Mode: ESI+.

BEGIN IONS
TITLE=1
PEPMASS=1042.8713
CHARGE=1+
369.373 18 C24H49O2+
311.331 17 C21H43O+
253.289 12 C18H37+
226.952 29
175.133 8 C9H19O3+
158.964 11
117.092 45 C6H13O2+
113.133 9 C8H17+
111.117 15 C8H15+
101.097 7 C6H13O+
99.117 17 C7H15+
97.102 24 C7H13+
85.102 100 C6H13+
83.086 14 C6H11+
END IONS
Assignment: Likely formula C57H116O14 ([M+NH4]+, ion C57H120NO14+). (p = 0.80). Retention time: 13.3 min.
Possible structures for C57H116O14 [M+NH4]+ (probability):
- CCCCCCCCCCCCCCCCCCOCC(C)OCC(C)OCC(C)OCC(C)OCC(C)OCC(C)OCC(C)OCC(C)OCC(C)OCC(C)OCC(C)OCC(C)OCC(C)O (in silico) 18%
- other 82%

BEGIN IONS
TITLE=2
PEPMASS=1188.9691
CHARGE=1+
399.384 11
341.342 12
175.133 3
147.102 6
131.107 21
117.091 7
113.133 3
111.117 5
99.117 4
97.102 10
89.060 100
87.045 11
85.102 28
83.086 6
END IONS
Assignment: Fragments with one fitting formula: 147.102 C7H15O3+, 131.107 C7H15O2+, 117.091 C6H13O2+, 97.102 C7H13+, 89.060 C4H9O2+, 87.045 C4H7O2+, 85.102 C6H13+, 83.086 C6H11+. Retention time: 12.6 min.

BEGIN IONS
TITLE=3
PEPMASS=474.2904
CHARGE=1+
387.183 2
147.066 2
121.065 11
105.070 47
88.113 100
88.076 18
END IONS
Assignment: Candidate ion formulas, none certain: C20H44NO11+, score 0.13; C24H44NO6S+, score 0.10. Fragments with one fitting formula: 121.065 C8H9O+, 105.070 C8H9+, 88.113 C5H14N+, 88.076 C4H10NO+. Retention time: 7.5 min.

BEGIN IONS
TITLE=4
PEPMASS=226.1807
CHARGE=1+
226.180 100 precursor
181.159 10 C12H21O+
180.175 69 C12H22N+
163.148 34 C12H19+
162.008 29
143.997 14
121.102 15 C9H13+
107.086 17 C8H11+
97.102 13 C7H13+
95.086 21 C7H11+
93.070 12 C7H9+
84.960 26
83.086 21 C6H11+
81.071 21 C6H9+
END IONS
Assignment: Tentative composition C13H24NO2+. (p = 0.80). Retention time: 6.3 min.

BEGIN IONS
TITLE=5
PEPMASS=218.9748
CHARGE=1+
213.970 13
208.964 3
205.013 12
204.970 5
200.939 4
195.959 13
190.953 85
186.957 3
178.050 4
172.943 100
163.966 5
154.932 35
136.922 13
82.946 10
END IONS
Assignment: Likely inorganic or metal-containing ion. (p = 0.80). Retention time: 0.3 min.

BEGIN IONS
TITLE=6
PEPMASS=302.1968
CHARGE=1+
302.197 76 precursor
184.170 2
128.107 2
123.117 31 C9H15+
102.092 100 C5H12NO+
84.081 4 C5H10N+
81.071 8 C6H9+
END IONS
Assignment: [M+H]+ of C15H27NO5; best candidate, uncertain: CC1(C)CC(OC(=O)CCC(=O)O)CC(C)(C)N1CCO. (p = 0.65). Retention time: 2.1 min.
Possible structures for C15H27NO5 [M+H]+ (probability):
- CC1(C)CC(OC(=O)CCC(=O)O)CC(C)(C)N1CCO 65%
- CC1(C)CC(O)CC(C)(C)N1CCOC(=O)CCC(=O)O 5%
- CCON1C(C)(C)CC(OC(=O)CCC(=O)O)CC1(C)C 4%
- CC(O)N1C(C)(C)CC(OC(=O)CCC(=O)O)CC1(C)C 3%
- other 23%

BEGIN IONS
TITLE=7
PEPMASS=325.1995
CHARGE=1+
325.199 100 precursor
266.256 19
248.246 14
149.133 13 C11H17+
135.117 10 C10H15+
121.102 13 C9H13+
109.102 11 C8H13+
107.086 8 C8H11+
97.102 15 C7H13+
95.086 22 C7H11+
93.071 10 C7H9+
85.102 9 C6H13+
83.086 11 C6H11+
81.071 15 C6H9+
END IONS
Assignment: Likely formula C16H30O5 ([M+Na]+, ion C16H30NaO5+). Another ion of the same compound would help confirm this. (p = 0.90). Retention time: 9.9 min.

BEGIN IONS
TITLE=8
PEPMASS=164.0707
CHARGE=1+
164.071 78 precursor
147.044 4
146.060 5 C9H8NO+
136.076 15 C8H10NO+
132.045 100 C8H6NO+
123.041 6
122.097 4
121.065 4 C8H9O+
120.081 12 C8H10N+
118.035 20
107.050 6 C7H7O+
105.071 9 C8H9+
100.025 61
82.014 17
END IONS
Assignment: Tentative composition C9H10NO2+. (p = 0.68). Retention time: 7.3 min.

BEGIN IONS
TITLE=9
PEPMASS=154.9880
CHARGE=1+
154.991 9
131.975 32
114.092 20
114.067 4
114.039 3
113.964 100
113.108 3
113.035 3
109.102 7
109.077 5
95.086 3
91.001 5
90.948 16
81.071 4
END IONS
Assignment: Likely inorganic or metal-containing ion. (p = 0.80). Retention time: 10.0 min.

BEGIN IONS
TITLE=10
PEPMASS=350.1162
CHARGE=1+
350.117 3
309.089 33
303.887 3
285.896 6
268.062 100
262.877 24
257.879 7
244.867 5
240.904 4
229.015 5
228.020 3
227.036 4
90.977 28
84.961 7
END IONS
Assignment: Candidate ion formulas, none certain: C17H21NO5P+, score 0.51. Top candidate: [M+H]+ of C17H20NO5P. Retention time: 13.8 min.

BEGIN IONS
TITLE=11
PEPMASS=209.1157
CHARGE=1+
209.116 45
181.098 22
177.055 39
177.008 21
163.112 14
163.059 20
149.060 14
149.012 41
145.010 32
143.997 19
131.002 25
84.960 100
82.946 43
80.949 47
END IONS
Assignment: Tentative composition C10H18NaO3+. The call may need more than this one scan. Some main peaks are unassigned, so the spectrum may be mixed. Retention time: 0.3 min.

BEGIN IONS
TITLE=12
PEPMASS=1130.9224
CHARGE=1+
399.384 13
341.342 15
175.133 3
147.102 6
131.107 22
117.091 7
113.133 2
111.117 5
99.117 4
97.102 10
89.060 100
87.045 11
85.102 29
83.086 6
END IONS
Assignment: Fragments with one fitting formula: 147.102 C7H15O3+, 131.107 C7H15O2+, 117.091 C6H13O2+, 97.102 C7H13+, 89.060 C4H9O2+, 87.045 C4H7O2+, 85.102 C6H13+, 83.086 C6H11+. Retention time: 11.2 min.

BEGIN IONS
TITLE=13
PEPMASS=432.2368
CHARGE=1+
415.253 3
387.181 3
267.123 3
177.113 3
147.065 3
133.086 9
129.055 4
121.065 29 C8H9O+
119.050 2
111.044 2
105.070 100 C8H9+
93.071 3
90.977 3
89.060 17
END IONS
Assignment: Likely formula C24H30O6 ([M+NH4]+, ion C24H34NO6+). (p = 0.73). Retention time: 7.1 min.
Possible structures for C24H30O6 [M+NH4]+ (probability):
- Cc1ccc(C2OC3COC(c4ccc(C(C)C)cc4)OC3C(C(O)CO)O2)cc1 (in silico) 11%
- other 89%

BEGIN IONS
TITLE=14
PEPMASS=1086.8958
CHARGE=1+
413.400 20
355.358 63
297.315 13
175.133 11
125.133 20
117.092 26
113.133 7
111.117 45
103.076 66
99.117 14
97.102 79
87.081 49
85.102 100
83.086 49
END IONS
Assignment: Fragments with one fitting formula: 125.133 C9H17+, 117.092 C6H13O2+, 113.133 C8H17+, 111.117 C8H15+, 103.076 C5H11O2+, 99.117 C7H15+, 97.102 C7H13+, 87.081 C5H11O+, 85.102 C6H13+, 83.086 C6H11+. Retention time: 12.2 min.

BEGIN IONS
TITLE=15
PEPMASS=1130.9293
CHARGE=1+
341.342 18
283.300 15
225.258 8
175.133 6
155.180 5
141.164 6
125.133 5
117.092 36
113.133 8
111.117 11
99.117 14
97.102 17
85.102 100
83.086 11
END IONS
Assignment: Fragments with one fitting formula: 155.180 C11H23+, 141.164 C10H21+, 125.133 C9H17+, 117.092 C6H13O2+, 113.133 C8H17+, 111.117 C8H15+, 99.117 C7H15+, 97.102 C7H13+, 85.102 C6H13+, 83.086 C6H11+. Retention time: 12.4 min.

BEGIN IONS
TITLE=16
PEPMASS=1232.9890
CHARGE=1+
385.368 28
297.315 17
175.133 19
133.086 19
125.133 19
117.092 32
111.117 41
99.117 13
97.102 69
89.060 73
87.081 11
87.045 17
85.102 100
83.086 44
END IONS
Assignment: Fragments with one fitting formula: 133.086 C6H13O3+, 125.133 C9H17+, 117.092 C6H13O2+, 111.117 C8H15+, 99.117 C7H15+, 97.102 C7H13+, 89.060 C4H9O2+, 87.081 C5H11O+, 87.045 C4H7O2+, 85.102 C6H13+, 83.086 C6H11+. Retention time: 11.6 min.

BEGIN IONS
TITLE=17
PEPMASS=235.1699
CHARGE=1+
235.170 100 precursor
194.005 1
193.974 2
179.107 23 C11H15O2+
170.958 10
153.041 1
152.947 8
123.044 1 C7H7O2+
END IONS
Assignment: [M+H]+ of C15H22O2; best candidate, uncertain: 3,5-Ditert-butyl-4-hydroxybenzaldehyde, CC(C)(C)c1cc(C=O)cc(C(C)(C)C)c1O. (p = 0.63). Retention time: 9.3 min.
Possible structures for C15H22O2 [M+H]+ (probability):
- 3,5-Ditert-butyl-4-hydroxybenzaldehyde, CC(C)(C)c1cc(C=O)cc(C(C)(C)C)c1O 63%
- 3,5-Di-tert-butylsalicylaldehyde, CC(C)(C)c1cc(C=O)c(O)c(C(C)(C)C)c1 16%
- other 21%

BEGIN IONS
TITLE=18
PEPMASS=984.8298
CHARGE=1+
369.373 17 C24H49O2+
311.331 16 C21H43O+
253.289 10 C18H37+
175.133 7 C9H19O3+
169.195 5 C12H25+
155.180 5 C11H23+
127.148 6 C9H19+
117.091 38 C6H13O2+
113.133 9 C8H17+
111.117 14 C8H15+
99.117 16 C7H15+
97.102 22 C7H13+
85.102 100 C6H13+
83.086 13 C6H11+
END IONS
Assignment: Likely formula C54H110O13 ([M+NH4]+, ion C54H114NO13+). (p = 0.82). Retention time: 11.8 min.
Possible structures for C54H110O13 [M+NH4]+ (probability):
- CCCCCCCCCCCCCCCCCCOCC(C)OCC(C)OCC(C)OCC(C)OCC(C)OCC(C)OCC(C)OCC(C)OCC(C)OCC(C)OCC(C)OCC(C)O (in silico) 16%
- other 84%

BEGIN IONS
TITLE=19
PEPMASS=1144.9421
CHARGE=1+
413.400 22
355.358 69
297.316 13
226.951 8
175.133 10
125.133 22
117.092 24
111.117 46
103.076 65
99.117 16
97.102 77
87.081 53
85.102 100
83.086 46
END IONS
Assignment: Fragments with one fitting formula: 125.133 C9H17+, 117.092 C6H13O2+, 111.117 C8H15+, 103.076 C5H11O2+, 99.117 C7H15+, 97.102 C7H13+, 87.081 C5H11O+, 85.102 C6H13+, 83.086 C6H11+. Retention time: 13.6 min.

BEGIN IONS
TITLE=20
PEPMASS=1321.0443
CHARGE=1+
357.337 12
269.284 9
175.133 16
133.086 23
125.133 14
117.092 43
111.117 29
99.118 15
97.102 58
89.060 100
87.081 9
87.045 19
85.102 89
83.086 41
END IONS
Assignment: Fragments with one fitting formula: 133.086 C6H13O3+, 125.133 C9H17+, 117.092 C6H13O2+, 111.117 C8H15+, 99.118 C7H15+, 97.102 C7H13+, 89.060 C4H9O2+, 87.081 C5H11O+, 87.045 C4H7O2+, 85.102 C6H13+, 83.086 C6H11+. Retention time: 10.6 min.

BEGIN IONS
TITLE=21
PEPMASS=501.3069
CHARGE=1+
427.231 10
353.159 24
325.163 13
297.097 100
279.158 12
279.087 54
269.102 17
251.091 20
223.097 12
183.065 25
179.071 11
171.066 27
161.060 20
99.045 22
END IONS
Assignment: Tentative composition C26H45O9+. A better scan would help confirm this. Retention time: 9.8 min.

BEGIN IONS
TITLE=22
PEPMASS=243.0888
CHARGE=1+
243.088 100 precursor
229.144 2
218.094 1
216.077 15 C11H10N3O2+
200.082 3 C11H10N3O+
199.123 1
198.066 2 C11H8N3O+
174.104 1
172.087 15 C10H10N3+
170.072 1
165.128 1
147.117 2
106.066 12 C7H8N+
77.886 1
END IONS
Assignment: [M+H]+ of C12H10N4O2, probably lumichrome, Cc1cc2nc3[nH]c(=O)[nH]c(=O)c3nc2cc1C. Likely class: Pteridines and derivatives. (p = 0.74). Retention time: 5.5 min.
Possible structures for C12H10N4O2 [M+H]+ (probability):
- lumichrome, Cc1cc2nc3[nH]c(=O)[nH]c(=O)c3nc2cc1C 74%
- other 26%

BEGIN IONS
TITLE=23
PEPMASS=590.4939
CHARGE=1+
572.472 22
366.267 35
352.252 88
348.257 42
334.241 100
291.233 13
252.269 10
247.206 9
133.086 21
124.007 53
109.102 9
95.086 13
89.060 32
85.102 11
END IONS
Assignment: Fragments with one fitting formula: 133.086 C6H13O3+, 109.102 C8H13+, 95.086 C7H11+, 89.060 C4H9O2+, 85.102 C6H13+. Retention time: 9.7 min.

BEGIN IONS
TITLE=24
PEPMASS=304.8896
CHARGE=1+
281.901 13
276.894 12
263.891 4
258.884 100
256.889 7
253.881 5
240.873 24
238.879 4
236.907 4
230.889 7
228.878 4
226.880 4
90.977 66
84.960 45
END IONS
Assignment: Likely inorganic or metal-containing ion. (p = 0.80). Retention time: 13.8 min.

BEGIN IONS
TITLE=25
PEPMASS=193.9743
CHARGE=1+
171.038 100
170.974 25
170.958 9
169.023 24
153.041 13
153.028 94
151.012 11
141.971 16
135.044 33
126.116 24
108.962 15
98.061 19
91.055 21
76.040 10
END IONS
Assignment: No confident match or formula. Retention time: 2.2 min.

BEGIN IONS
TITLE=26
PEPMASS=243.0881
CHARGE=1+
243.088 100 precursor
229.145 1
218.093 1
216.077 16 C11H10N3O2+
200.082 4 C11H10N3O+
198.066 2 C11H8N3O+
179.106 1
174.103 1
172.087 15 C10H10N3+
170.072 1
165.128 1
147.117 2
84.082 1
81.071 1
END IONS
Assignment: [M+H]+ of C12H10N4O2, probably lumichrome, Cc1cc2nc3[nH]c(=O)[nH]c(=O)c3nc2cc1C. Likely class: Pteridines and derivatives. (p = 0.76). Retention time: 1.2 min.
Possible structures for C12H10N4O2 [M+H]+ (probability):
- lumichrome, Cc1cc2nc3[nH]c(=O)[nH]c(=O)c3nc2cc1C 76%
- other 24%

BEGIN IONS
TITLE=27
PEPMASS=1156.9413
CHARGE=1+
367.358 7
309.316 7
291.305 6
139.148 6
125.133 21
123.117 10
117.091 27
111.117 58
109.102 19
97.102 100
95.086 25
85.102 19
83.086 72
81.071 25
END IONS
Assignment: Fragments with one fitting formula: 139.148 C10H19+, 125.133 C9H17+, 123.117 C9H15+, 117.091 C6H13O2+, 111.117 C8H15+, 109.102 C8H13+, 97.102 C7H13+, 95.086 C7H11+, 85.102 C6H13+, 83.086 C6H11+, 81.071 C6H9+. Retention time: 12.5 min.

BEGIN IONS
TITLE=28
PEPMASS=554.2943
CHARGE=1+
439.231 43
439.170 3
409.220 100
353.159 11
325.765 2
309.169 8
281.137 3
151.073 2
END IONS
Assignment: Candidate ion formulas, none certain: C26H45NNaO10+, score 0.52; C32H44NO5S+, score 0.13. Top candidate: [M+Na]+ of C26H45NO10. If C26H45NNaO10+: fragment formulas: 439.231 C21H36NaO8+, 409.220 C20H34NaO7+, 309.169 C15H26NaO5+. Retention time: 9.9 min.

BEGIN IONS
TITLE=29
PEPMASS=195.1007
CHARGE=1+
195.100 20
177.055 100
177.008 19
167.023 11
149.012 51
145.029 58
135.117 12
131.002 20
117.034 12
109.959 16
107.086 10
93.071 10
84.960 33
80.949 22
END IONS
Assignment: Fragments with one fitting formula: 135.117 C10H15+, 107.086 C8H11+, 93.071 C7H9+. Retention time: 0.3 min.

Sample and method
Organism: Mus musculus
Instrument: Q Exactive
Preparation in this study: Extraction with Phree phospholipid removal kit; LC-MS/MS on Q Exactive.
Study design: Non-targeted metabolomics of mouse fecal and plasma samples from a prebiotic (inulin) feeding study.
Treatment: inulin prebiotic
Extract: Phree phospholipid removal kit
Project: Plasma and Fecal Samples
Repository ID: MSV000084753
